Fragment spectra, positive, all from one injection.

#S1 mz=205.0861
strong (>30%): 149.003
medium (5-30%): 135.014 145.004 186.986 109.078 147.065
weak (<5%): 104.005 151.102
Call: Tentative composition C12H13O3+. This scan alone may not settle the call. Much of the strong signal is not assigned to this ion. RT = 6.0 min

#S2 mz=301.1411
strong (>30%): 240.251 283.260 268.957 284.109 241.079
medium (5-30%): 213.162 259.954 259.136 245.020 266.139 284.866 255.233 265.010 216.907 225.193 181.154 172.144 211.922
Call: Tentative composition C16H22NaO4+. This ion alone may not settle the call. Much of the strong signal is not assigned to this ion. RT = 7.2 min

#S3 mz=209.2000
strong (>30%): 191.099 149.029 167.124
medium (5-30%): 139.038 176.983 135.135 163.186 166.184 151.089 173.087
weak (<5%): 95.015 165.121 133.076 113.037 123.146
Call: Likely siloxane background ion. This scan alone may not settle the call. Estimated probability 0.90. RT = 7.2 min

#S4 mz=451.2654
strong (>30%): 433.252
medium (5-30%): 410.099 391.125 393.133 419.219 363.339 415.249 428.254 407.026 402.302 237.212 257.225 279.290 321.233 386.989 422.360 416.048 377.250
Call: No annotation. RT = 6.1 min

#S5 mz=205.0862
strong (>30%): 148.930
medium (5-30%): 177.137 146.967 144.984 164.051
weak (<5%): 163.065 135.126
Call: Tentative composition C12H13O3+. This scan alone may not settle the call. Much of the strong signal is not assigned to this ion. RT = 7.2 min

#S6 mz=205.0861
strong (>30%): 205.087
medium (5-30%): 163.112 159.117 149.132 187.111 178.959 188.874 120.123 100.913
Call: Tentative composition C12H13O3+. This scan alone may not settle the call. RT = 6.3 min

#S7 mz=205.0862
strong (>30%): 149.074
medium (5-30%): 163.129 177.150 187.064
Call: Tentative composition C12H13O3+. This scan alone may not settle the call. Much of the strong signal is not assigned to this ion. RT = 6.6 min

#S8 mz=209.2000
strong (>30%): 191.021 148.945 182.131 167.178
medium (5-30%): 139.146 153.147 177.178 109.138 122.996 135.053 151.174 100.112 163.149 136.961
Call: Likely siloxane background ion. This scan alone may not settle the call. Estimated probability 0.91. RT = 6.9 min

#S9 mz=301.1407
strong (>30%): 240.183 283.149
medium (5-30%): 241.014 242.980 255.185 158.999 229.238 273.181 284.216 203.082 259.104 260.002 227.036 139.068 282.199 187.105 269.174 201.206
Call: Composition C16H22NaO4+; not identified further. This ion alone may not settle the call. Much of the strong signal is not assigned to this ion. RT = 6.0 min

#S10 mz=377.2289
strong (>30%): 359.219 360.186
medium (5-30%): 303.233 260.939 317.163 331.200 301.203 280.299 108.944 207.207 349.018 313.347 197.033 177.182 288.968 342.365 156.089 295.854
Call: Tentative composition C20H34NaO5+. Estimated probability 0.85. RT = 5.9 min.
Peak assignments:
359.219 = C20H32NaO4+ loss of H2O
303.233 = C20H31O2+ loss of H3NaO3
301.203 = C16H29O5+ loss of C4H5Na

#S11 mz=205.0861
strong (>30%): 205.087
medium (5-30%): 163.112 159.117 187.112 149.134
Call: Tentative composition C12H13O3+. This scan alone may not settle the call. RT = 5.9 min

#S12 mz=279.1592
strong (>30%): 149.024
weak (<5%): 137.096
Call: Tentatively Dibutyl phthalate, CCCCOC(=O)c1ccccc1C(=O)OCCCC or a related isomer (C16H22O4, [M+H]+). Likely class: Benzene and substituted derivatives. Estimated probability 0.51. RT = 5.8 min.
Candidates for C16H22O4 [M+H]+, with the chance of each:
Dibutyl phthalate, CCCCOC(=O)c1ccccc1C(=O)OCCCC: 51%
Diisobutyl phthalate, CC(C)COC(=O)c1ccccc1C(=O)OCC(C)C: 7%
MEHP, CCCCC(CC)COC(=O)c1ccccc1C(=O)O: 5%
none of these: 37%
Peak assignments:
149.024 = C8H5O3+

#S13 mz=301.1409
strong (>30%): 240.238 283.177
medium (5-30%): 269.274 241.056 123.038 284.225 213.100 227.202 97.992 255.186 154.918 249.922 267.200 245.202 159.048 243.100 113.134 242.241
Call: Composition C16H22NaO4+; not identified further. This ion alone may not settle the call. Much of the strong signal is not assigned to this ion. RT = 7.0 min

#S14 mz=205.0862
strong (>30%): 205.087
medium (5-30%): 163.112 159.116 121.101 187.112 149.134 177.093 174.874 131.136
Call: Tentative composition C12H13O3+. This scan alone may not settle the call. RT = 7.1 min

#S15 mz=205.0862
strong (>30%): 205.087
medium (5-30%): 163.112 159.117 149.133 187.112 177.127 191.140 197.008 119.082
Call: Tentative composition C12H13O3+. This scan alone may not settle the call. RT = 6.7 min

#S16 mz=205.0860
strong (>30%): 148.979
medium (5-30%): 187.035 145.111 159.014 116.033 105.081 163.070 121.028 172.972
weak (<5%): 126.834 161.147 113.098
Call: Tentative composition C12H13O3+. This scan alone may not settle the call. Much of the strong signal is not assigned to this ion. RT = 6.2 min

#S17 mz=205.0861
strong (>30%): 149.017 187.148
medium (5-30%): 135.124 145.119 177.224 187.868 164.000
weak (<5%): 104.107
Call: Tentative composition C12H13O3+. This scan alone may not settle the call. Much of the strong signal is not assigned to this ion. RT = 6.4 min

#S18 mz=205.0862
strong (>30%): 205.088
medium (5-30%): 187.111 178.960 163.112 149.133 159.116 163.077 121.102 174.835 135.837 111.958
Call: Tentative composition C12H13O3+. This scan alone may not settle the call. RT = 6.5 min

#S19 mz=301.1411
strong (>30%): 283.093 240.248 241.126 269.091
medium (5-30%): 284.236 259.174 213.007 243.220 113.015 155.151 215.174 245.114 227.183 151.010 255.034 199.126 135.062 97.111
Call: Composition C16H22NaO4+; not identified further. This ion alone may not settle the call. Much of the strong signal is not assigned to this ion. RT = 6.8 min

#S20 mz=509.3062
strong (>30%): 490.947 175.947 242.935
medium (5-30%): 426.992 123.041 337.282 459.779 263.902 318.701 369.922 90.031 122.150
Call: Tentative composition C23H45N2O10+. This ion alone may not settle the call. RT = 6.1 min

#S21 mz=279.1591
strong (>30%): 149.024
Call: Likely formula C16H22O4 ([M+H]+, ion C16H23O4+). Likely class: Benzene and substituted derivatives. This scan alone may not settle the call. Estimated probability 0.77. RT = 7.1 min.
Candidates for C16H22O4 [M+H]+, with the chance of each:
Dibutyl phthalate, CCCCOC(=O)c1ccccc1C(=O)OCCCC: 27%
Diisobutyl phthalate, CC(C)COC(=O)c1ccccc1C(=O)OCC(C)C: 6%
Octyl hydrogen phthalate, CCCCCCCCOC(=O)c1ccccc1C(=O)O: 5%
none of these: 62%
Peak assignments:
149.024 = C8H5O3+

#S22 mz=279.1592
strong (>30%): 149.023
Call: Likely formula C16H22O4 ([M+H]+, ion C16H23O4+). Likely class: Benzene and substituted derivatives. Estimated probability 0.90. RT = 6.4 min.
Candidates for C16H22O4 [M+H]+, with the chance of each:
Dibutyl phthalate, CCCCOC(=O)c1ccccc1C(=O)OCCCC: 26%
Octyl hydrogen phthalate, CCCCCCCCOC(=O)c1ccccc1C(=O)O: 9%
Diisobutyl phthalate, CC(C)COC(=O)c1ccccc1C(=O)OCC(C)C: 6%
none of these: 59%
Peak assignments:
149.023 = C8H5O3+

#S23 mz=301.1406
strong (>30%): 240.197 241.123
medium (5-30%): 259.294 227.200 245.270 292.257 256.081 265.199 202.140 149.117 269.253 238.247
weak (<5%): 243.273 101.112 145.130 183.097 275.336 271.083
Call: Composition C16H22NaO4+; not identified further. This ion alone may not settle the call. Much of the strong signal is not assigned to this ion. RT = 6.4 min

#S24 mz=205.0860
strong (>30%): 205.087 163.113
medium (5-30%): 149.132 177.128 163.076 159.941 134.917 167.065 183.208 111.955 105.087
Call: Composition C12H13O3+; not identified further. This scan alone may not settle the call. RT = 6.9 min

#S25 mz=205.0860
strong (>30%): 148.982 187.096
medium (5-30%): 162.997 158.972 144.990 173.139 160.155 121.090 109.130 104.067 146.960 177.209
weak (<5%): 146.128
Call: Tentative composition C12H13O3+. This scan alone may not settle the call. Much of the strong signal is not assigned to this ion. RT = 7.0 min

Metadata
MS platform: LTQ Velos ETD
Run type: blank
Method: LC-MS/MS lipidomics, positive mode
Study: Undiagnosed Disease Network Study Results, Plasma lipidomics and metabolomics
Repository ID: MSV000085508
